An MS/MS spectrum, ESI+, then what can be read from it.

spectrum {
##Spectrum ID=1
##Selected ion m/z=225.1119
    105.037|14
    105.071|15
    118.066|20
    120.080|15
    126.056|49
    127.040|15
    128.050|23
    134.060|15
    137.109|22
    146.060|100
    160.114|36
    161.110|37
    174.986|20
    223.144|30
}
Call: No annotation. Elutes at 45 s.

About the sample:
Organism or sample type: Homo sapiens
Instrument: impact
Run details: method: C18 RP-UHPLC, positive mode, Bruker Maxis Impact; material: Urine
Title: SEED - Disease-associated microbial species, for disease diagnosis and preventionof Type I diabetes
